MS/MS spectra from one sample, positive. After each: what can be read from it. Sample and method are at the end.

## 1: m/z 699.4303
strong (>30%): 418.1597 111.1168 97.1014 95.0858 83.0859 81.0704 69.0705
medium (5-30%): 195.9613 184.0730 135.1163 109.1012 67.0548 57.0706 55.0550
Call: Fragments with one fitting formula: 135.1163 C10H15+, 111.1168 C8H15+, 109.1012 C8H13+, 97.1014 C7H13+, 95.0858 C7H11+. Formula: undetermined. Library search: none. Retention time: 58.3 min.

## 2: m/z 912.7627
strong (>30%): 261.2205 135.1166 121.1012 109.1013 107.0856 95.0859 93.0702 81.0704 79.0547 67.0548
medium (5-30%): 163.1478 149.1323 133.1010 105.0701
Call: Fragments with one fitting formula: 163.1478 C12H19+, 149.1323 C11H17+, 135.1166 C10H15+, 133.1010 C10H13+, 109.1013 C8H13+, 107.0856 C8H11+, 105.0701 C8H9+, 95.0859 C7H11+, 93.0702 C7H9+. Formula: undetermined. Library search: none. Retention time: 58.3 min.

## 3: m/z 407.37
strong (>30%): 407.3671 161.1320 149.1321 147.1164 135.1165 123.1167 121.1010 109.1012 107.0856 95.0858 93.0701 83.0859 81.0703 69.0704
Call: Fragments with one fitting formula: 161.1320 C12H17+, 149.1321 C11H17+, 147.1164 C11H15+, 135.1165 C10H15+, 123.1167 C9H15+, 109.1012 C8H13+, 107.0856 C8H11+, 95.0858 C7H11+, 93.0701 C7H9+. Formula: undetermined. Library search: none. Retention time: 58.3 min.

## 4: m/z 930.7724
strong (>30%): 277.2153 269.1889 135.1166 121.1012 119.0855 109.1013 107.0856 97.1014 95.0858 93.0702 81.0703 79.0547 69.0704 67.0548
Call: Ion formula probably C57H102NO8+. Retention time: 58.3 min.

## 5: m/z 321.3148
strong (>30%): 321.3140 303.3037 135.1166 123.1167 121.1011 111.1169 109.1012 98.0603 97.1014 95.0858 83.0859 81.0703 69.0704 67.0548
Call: Fragments with one fitting formula: 135.1166 C10H15+, 123.1167 C9H15+, 111.1169 C8H15+, 109.1012 C8H13+, 98.0603 C5H8NO+, 97.1014 C7H13+, 95.0858 C7H11+. Formula: undetermined. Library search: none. Retention time: 58.4 min.

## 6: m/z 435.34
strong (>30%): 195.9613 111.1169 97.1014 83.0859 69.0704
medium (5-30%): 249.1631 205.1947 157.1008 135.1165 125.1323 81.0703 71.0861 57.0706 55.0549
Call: Fragments with one fitting formula: 157.1008 C12H13+, 135.1165 C10H15+, 125.1323 C9H17+, 111.1169 C8H15+, 97.1014 C7H13+. Formula: undetermined. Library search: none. Retention time: 58.4 min.

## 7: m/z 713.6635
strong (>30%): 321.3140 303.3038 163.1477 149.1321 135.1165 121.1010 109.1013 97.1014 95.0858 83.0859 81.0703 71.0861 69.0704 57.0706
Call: Fragments with one fitting formula: 163.1477 C12H19+, 149.1321 C11H17+, 135.1165 C10H15+, 109.1013 C8H13+, 97.1014 C7H13+, 95.0858 C7H11+. Formula: undetermined. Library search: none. Retention time: 58.4 min.

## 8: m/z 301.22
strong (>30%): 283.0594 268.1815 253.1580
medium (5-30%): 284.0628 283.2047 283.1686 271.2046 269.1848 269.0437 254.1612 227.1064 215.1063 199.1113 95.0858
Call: Probably not a sample metabolite as such: calcium adduct ion, CaC17H34Na+. Retention time: 58.4 min.

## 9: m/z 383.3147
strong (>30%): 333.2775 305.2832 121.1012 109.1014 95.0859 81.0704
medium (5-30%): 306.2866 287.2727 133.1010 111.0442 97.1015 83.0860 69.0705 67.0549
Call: Fragments with one fitting formula: 133.1010 C10H13+, 111.0442 C6H7O2+, 109.1014 C8H13+, 97.1015 C7H13+, 95.0859 C7H11+. Formula: undetermined. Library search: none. Retention time: 58.4 min.

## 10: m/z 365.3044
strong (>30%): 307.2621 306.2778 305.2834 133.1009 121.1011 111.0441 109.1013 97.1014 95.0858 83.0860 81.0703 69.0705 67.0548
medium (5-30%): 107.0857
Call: Fragments with one fitting formula: 133.1009 C10H13+, 111.0441 C6H7O2+, 109.1013 C8H13+, 107.0857 C8H11+, 97.1014 C7H13+, 95.0858 C7H11+. Formula: undetermined. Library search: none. Retention time: 58.4 min.

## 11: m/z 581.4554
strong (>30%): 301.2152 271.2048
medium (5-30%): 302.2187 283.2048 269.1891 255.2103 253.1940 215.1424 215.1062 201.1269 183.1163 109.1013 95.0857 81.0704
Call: Fragments with one fitting formula: 109.1013 C8H13+, 95.0857 C7H11+. Formula: undetermined. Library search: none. Retention time: 58.5 min.

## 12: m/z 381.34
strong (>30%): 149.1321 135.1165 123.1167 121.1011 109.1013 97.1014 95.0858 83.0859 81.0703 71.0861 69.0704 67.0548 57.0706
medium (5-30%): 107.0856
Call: Fragments with one fitting formula: 149.1321 C11H17+, 135.1165 C10H15+, 123.1167 C9H15+, 109.1013 C8H13+, 107.0856 C8H11+, 97.1014 C7H13+, 95.0858 C7H11+. Formula: undetermined. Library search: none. Retention time: 58.5 min.

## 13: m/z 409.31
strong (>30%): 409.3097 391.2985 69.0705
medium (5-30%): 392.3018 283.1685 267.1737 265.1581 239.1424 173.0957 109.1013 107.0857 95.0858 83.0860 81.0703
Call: Fragments with one fitting formula: 109.1013 C8H13+, 107.0857 C8H11+, 95.0858 C7H11+. Formula: undetermined. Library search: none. Retention time: 58.5 min.

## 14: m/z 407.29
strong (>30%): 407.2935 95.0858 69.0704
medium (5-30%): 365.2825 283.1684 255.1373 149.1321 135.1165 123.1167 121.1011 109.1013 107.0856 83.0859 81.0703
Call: Fragments with one fitting formula: 149.1321 C11H17+, 135.1165 C10H15+, 123.1167 C9H15+, 109.1013 C8H13+, 107.0856 C8H11+, 95.0858 C7H11+. Formula: undetermined. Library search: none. Retention time: 58.5 min.

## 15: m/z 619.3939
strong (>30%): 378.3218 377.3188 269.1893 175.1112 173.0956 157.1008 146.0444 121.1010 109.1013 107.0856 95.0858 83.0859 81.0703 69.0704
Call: Fragments with one fitting formula: 157.1008 C12H13+, 146.0444 C5H8NO4+, 109.1013 C8H13+, 107.0856 C8H11+, 95.0858 C7H11+, 83.0859 C6H11+. Formula: undetermined. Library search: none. Retention time: 58.5 min.

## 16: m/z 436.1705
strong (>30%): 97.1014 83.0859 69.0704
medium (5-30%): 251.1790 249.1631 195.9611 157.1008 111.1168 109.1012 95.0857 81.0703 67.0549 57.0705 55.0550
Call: Fragments with one fitting formula: 157.1008 C12H13+, 111.1168 C8H15+, 109.1012 C8H13+, 97.1014 C7H13+, 95.0857 C7H11+. Formula: undetermined. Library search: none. Retention time: 58.5 min.

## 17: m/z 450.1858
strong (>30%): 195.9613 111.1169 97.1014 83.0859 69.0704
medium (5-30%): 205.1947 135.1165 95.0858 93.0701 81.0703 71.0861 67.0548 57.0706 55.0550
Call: Fragments with one fitting formula: 135.1165 C10H15+, 111.1169 C8H15+, 97.1014 C7H13+, 95.0858 C7H11+, 93.0701 C7H9+. Formula: undetermined. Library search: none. Retention time: 58.5 min.

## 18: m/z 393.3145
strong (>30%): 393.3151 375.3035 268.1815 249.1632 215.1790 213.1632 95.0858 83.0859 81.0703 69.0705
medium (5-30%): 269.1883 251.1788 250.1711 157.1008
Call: Fragments with one fitting formula: 157.1008 C12H13+, 95.0858 C7H11+. Formula: undetermined. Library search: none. Retention time: 58.5 min.

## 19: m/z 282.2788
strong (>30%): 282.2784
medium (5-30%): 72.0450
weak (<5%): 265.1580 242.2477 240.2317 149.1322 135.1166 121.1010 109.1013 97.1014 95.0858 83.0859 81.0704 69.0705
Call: Fragments with one fitting formula: 109.1013 C8H13+, 97.1014 C7H13+, 95.0858 C7H11+. Formula: undetermined. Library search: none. Retention time: 58.6 min.

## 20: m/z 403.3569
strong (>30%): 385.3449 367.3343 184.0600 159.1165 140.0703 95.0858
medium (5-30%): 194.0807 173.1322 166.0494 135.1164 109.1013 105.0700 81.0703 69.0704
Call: Fragments with one fitting formula: 173.1322 C13H17+, 166.0494 C8H8NO3+, 159.1165 C12H15+, 140.0703 C7H10NO2+, 135.1164 C10H15+, 109.1013 C8H13+, 105.0700 C8H9+, 95.0858 C7H11+. Formula: undetermined. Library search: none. Retention time: 58.6 min.

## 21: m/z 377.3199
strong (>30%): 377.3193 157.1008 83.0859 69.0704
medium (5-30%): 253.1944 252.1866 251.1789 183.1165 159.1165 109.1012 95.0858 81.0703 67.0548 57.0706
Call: Fragments with one fitting formula: 159.1165 C12H15+, 157.1008 C12H13+, 109.1012 C8H13+, 95.0858 C7H11+. Formula: undetermined. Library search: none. Retention time: 58.6 min.

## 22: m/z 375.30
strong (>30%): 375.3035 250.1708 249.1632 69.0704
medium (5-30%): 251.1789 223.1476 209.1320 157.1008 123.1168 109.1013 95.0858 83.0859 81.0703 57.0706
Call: Fragments with one fitting formula: 157.1008 C12H13+, 123.1168 C9H15+, 109.1013 C8H13+, 95.0858 C7H11+. Formula: undetermined. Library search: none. Retention time: 58.6 min.

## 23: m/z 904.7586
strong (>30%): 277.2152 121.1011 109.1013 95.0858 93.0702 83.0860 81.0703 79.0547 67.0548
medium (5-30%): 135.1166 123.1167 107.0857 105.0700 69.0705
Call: Fragments with one fitting formula: 135.1166 C10H15+, 123.1167 C9H15+, 109.1013 C8H13+, 107.0857 C8H11+, 105.0700 C8H9+, 95.0858 C7H11+, 93.0702 C7H9+. Formula: undetermined. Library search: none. Retention time: 58.6 min.

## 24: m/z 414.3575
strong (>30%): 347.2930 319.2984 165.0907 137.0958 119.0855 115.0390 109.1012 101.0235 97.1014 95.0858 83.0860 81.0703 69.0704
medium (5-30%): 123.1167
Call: Fragments with one fitting formula: 165.0907 C10H13O2+, 137.0958 C9H13O+, 123.1167 C9H15+, 119.0855 C9H11+, 115.0390 C5H7O3+, 109.1012 C8H13+, 101.0235 C4H5O3+, 97.1014 C7H13+, 95.0858 C7H11+. Formula: undetermined. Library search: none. Retention time: 58.6 min.

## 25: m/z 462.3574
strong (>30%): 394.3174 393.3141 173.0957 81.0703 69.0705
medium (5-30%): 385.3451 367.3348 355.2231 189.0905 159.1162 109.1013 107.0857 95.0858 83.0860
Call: Fragments with one fitting formula: 159.1162 C12H15+, 109.1013 C8H13+, 107.0857 C8H11+, 95.0858 C7H11+. Formula: undetermined. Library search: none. Retention time: 58.6 min.

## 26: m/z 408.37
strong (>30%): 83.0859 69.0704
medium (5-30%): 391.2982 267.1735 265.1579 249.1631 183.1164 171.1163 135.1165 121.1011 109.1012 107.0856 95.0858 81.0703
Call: Fragments with one fitting formula: 171.1163 C13H15+, 135.1165 C10H15+, 109.1012 C8H13+, 107.0856 C8H11+, 95.0858 C7H11+. Formula: undetermined. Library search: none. Retention time: 58.6 min.

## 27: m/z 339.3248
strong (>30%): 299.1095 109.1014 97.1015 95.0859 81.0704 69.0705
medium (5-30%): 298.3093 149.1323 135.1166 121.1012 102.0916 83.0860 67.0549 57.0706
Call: Fragments with one fitting formula: 135.1166 C10H15+, 109.1014 C8H13+, 102.0916 C5H12NO+, 97.1015 C7H13+. Formula: undetermined. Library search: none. Retention time: 58.7 min.

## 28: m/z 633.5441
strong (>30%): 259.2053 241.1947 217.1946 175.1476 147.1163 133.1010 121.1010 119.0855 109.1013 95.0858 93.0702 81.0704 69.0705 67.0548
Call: Fragments with one fitting formula: 147.1163 C11H15+, 133.1010 C10H13+, 119.0855 C9H11+, 109.1013 C8H13+, 95.0858 C7H11+, 93.0702 C7H9+. Formula: undetermined. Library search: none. Retention time: 58.7 min.

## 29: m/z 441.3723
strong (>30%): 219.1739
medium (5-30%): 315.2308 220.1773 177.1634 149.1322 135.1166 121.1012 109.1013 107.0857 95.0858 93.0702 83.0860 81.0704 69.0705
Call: Fragments with one fitting formula: 149.1322 C11H17+, 135.1166 C10H15+, 109.1013 C8H13+, 107.0857 C8H11+, 95.0858 C7H11+. Formula: undetermined. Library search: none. Retention time: 58.7 min.

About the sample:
Organism or sample type: Aspergillus wentii
Mass spectrometer: Q Exactive
Study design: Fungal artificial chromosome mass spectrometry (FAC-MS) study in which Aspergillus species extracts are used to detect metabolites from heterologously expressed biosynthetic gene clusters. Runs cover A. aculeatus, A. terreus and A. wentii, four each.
Study: FAC-MS A terreus
Accession: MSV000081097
